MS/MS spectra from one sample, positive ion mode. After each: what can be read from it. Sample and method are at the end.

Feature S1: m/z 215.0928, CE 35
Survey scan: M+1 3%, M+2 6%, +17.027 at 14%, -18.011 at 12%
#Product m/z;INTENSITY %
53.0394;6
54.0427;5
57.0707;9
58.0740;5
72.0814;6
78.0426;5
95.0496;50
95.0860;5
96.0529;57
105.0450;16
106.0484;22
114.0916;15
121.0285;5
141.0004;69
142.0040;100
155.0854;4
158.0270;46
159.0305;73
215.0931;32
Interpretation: Precursor loses C4H8 to 159.0305. By mass alone: 105.0450 C6H5N2+, 95.0860 C7H11+, 95.0496 C6H7O+, 72.0814 C4H10N+. Formula: undetermined. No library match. Observed at 2.3 min.

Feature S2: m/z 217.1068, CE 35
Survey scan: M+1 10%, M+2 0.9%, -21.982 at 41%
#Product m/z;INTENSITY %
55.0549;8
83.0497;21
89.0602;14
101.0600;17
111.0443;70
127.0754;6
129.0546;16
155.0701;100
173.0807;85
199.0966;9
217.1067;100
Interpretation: [M+H]+ of C10H16O5; best candidate, uncertain: Lactone G (AA-DEG), O=C1CCCCC(=O)OCCOCCO1. Estimated probability 0.62. Observed at 2.5 min.
Structure candidates for C10H16O5 [M+H]+, most likely first: 0.62 Lactone G (AA-DEG), O=C1CCCCC(=O)OCCOCCO1; 0.38 none of these
Assigned peaks: 217.1067 precursor; 199.0966 C10H15O4+; 173.0807 C8H13O4+; 155.0701 C8H11O3+; 129.0546 C6H9O3+; 127.0754 C7H11O2+; 111.0443 C6H7O2+; 101.0600 C5H9O2+; 89.0602 C4H9O2+; 83.0497 C5H7O+; 55.0549 C4H7+

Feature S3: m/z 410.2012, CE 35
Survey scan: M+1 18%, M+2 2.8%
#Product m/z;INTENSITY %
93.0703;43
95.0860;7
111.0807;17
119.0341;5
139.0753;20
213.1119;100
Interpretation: Ranked ion formulas (unconfirmed): C17H32NO10+, score 0.90. The first would be C17H28O10 as [M+NH4]+. Under C17H32NO10+: fragments: 213.1119 C11H17O4+, 139.0753 C8H11O2+, 119.0341 C4H7O4+, 111.0807 C7H11O+, 95.0860 C7H11+, 93.0703 C7H9+. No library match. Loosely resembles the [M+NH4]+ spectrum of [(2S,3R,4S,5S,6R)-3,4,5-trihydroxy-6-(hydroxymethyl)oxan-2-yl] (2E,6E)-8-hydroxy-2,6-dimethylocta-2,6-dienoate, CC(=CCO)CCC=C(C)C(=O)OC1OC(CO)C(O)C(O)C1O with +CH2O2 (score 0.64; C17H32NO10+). Observed at 2.4 min.

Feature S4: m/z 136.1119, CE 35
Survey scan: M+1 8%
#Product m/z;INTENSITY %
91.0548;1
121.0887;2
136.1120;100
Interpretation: Ion formula C9H14N+; adduct and structure open. A better scan would help confirm this. Estimated probability 0.98. Observed at 2.3 min.
Assigned peaks: 136.1120 precursor; 121.0887 C8H11N+•; 91.0548 C7H7+

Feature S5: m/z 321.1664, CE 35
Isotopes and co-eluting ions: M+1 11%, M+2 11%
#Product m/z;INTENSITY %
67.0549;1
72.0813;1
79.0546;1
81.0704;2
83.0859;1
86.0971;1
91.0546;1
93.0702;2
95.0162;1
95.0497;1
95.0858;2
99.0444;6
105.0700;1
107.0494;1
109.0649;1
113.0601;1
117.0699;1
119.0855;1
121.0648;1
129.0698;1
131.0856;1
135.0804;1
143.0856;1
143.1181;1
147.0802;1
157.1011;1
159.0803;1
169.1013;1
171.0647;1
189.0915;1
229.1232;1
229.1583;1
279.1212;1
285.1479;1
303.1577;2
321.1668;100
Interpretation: Precursor loses H2O to 303.1577, C3H6 to 279.1212. Ranked ion formulas (unconfirmed): C14H21N6O3+, score 0.85. The first would be C14H20N6O3 as [M+H]+. Under C14H21N6O3+: assigned ions: 303.1577 C14H19N6O2+, 279.1212 C11H15N6O3+, 147.0802 C10H11O+, 143.1181 C7H15N2O+, 135.0804 C9H11O+, 131.0856 C10H11+, 129.0698 C10H9+, 121.0648 C8H9O+, 119.0855 C9H11+, 117.0699 C9H9+, 113.0601 C6H9O2+, 109.0649 C7H9O+, 107.0494 C7H7O+, 105.0700 C8H9+, 99.0444 C5H7O2+, 95.0858 C7H11+, 95.0497 C6H7O+, 93.0702 C7H9+, 91.0546 C7H7+, 86.0971 C5H12N+, 83.0859 C6H11+, 81.0704 C6H9+, 79.0546 C6H7+, 72.0813 C4H10N+, 67.0549 C5H7+. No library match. Observed at 2.3 min.

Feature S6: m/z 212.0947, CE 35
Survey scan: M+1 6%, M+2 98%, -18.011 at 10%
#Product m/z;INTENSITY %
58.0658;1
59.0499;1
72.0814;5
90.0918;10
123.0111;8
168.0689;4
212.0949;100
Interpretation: Ion formula C7H18NO4S+; adduct and structure open. Likely class: Organic sulfonic acids and derivatives. Estimated probability 1.00. Observed at 2.4 min.
Structure candidates for C7H17NO4S [M+H]+, most likely first: 0.30 C[N+](C)(CCO)CCCS(=O)(=O)[O-]; 0.70 none of these
Assigned peaks: 212.0949 precursor; 168.0689 C5H14NO3S+; 123.0111 C3H7O3S+; 90.0918 C4H12NO+; 72.0814 C4H10N+; 59.0499 C3H7O+; 58.0658 C3H8N+

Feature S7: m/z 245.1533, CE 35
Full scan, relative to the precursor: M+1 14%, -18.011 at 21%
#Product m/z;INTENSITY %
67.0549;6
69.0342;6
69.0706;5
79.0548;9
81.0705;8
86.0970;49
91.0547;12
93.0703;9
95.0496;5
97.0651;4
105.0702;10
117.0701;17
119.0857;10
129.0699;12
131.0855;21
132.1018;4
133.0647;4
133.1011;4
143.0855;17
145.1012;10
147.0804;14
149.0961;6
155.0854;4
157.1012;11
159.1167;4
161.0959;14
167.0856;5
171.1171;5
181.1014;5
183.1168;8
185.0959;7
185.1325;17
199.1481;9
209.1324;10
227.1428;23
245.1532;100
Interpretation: Precursor loses H2O to 227.1428, 2 H2O to 209.1324, CH2O2 to 199.1481, C2H4O2 to 185.1325. By mass alone: 171.1171 C13H15+, 161.0959 C11H13O+, 159.1167 C12H15+, 157.1012 C12H13+, 155.0854 C12H11+, 149.0961 C10H13O+, 147.0804 C10H11O+, 145.1012 C11H13+, 143.0855 C11H11+, 133.1011 C10H13+, 133.0647 C9H9O+, 131.0855 C10H11+, 129.0699 C10H9+, 119.0857 C9H11+, 117.0701 C9H9+, 105.0702 C8H9+, 97.0651 C6H9O+, 95.0496 C6H7O+, 93.0703 C7H9+, 91.0547 C7H7+, 86.0970 C5H12N+, 81.0705 C6H9+, 79.0548 C6H7+. Often a marker: 91.0547 (benzyl or tropylium), 86.0970 (leucine or isoleucine immonium); isomers are possible. Formula: undetermined. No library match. Observed at 2.3 min.

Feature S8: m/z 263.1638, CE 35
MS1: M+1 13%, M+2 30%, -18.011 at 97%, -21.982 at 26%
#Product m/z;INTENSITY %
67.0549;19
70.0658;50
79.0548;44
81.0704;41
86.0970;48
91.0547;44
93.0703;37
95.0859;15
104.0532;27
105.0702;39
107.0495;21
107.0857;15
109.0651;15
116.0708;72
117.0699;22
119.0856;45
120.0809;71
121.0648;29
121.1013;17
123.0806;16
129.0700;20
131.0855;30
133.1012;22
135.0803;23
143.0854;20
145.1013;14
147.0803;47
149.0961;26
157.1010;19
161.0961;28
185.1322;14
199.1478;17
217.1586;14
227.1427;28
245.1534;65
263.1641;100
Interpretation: Precursor loses H2O to 245.1534, 2 H2O to 227.1427, CH2O2 to 217.1586, CH2O2 + H2O to 199.1478. By mass alone: 161.0961 C11H13O+, 157.1010 C12H13+, 149.0961 C10H13O+, 147.0803 C10H11O+, 145.1013 C11H13+, 143.0854 C11H11+, 135.0803 C9H11O+, 133.1012 C10H13+, 131.0855 C10H11+, 129.0700 C10H9+, 123.0806 C8H11O+, 121.1013 C9H13+, 121.0648 C8H9O+, 119.0856 C9H11+, 117.0699 C9H9+, 109.0651 C7H9O+, 107.0857 C8H11+, 107.0495 C7H7O+, 105.0702 C8H9+, 95.0859 C7H11+, 93.0703 C7H9+, 91.0547 C7H7+, 86.0970 C5H12N+, 81.0704 C6H9+, 79.0548 C6H7+, 70.0658 C4H8N+. Often a marker: 91.0547 (benzyl or tropylium), 86.0970 (leucine or isoleucine immonium), 70.0658 (proline immonium); isomers are possible. Formula: undetermined. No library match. Observed at 2.3 min.

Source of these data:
Mass spectrometer: Q Exactive
Run details: dose: 90 nM; setting: Puget Sound seawater, 8 m depth, summer; method: HILIC positive mode DDA; material: marine particulate matter on filter; treatment: 13C7,15N-labelled homarine; latitude and longitude as deposited: 48.15 N, 123.01 W; time: 96 hours
Study: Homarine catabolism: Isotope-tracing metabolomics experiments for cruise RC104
